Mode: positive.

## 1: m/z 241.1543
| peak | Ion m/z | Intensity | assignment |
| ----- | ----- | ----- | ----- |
| 1 | 70.0658 | 100 | C4H8N+ |
| 2 | 162.0544 | 32 |  |
| 3 | 241.1542 | 16 | precursor |
| 4 | 180.0644 | 7 |  |
| 5 | 224.0538 | 5 |  |
ID: C12H21N2O3+; most likely C12H20N2O3 as [M+H]+. No structure assigned. (p = 0.78). Elutes at 589 s.
Candidates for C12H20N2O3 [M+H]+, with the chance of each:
- 18% O=C(NC1(C(=O)O)CCCCC1)C1CCCN1
- 4% O=C(O)C1CCC(NC(=O)C2CCCN2)CC1
- 3% 1-(cyclohexylcarbamoyl)pyrrolidine-2-carboxylic acid, O=C(O)C1CCCN1C(=O)NC1CCCCC1
- 75% not listed

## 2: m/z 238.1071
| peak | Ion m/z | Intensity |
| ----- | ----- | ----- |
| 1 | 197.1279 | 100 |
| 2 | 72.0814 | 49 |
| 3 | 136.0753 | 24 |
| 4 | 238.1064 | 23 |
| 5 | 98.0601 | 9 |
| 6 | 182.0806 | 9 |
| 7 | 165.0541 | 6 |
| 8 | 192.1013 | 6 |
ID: C12H16NO4+; most likely C12H15NO4 as [M+H]+. No structure assigned. Much of the strong signal is not assigned to this ion. Elutes at 590 s.

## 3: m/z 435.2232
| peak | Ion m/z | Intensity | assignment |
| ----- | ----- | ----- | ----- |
| 1 | 261.1225 | 100 | C14H17N2O3+ |
| 2 | 132.1016 | 63 | C6H14NO2+ |
| 3 | 86.0968 | 31 | C5H12N+ |
| 4 | 70.0658 | 24 | C4H8N+ |
| 5 | 129.1019 | 15 | C6H13N2O+ |
| 6 | 136.0752 | 15 | C8H10NO+ |
| 7 | 233.1267 | 6 | C13H17N2O2+ |
| 8 | 107.0488 | 5 | C7H7O+ |
| 9 | 175.1070 | 4 | C7H15N2O3+ |
ID: C21H31N4O6+; most likely C21H30N4O6 as [M+H]+. No structure assigned. (p = 0.81). Elutes at 590 s.

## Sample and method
Species: Streptomyces coelicolor
MS platform: Diones UltiMate 3000
Preparation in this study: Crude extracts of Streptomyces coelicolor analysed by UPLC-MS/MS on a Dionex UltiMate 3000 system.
Data set: Streptomyces data August 2019
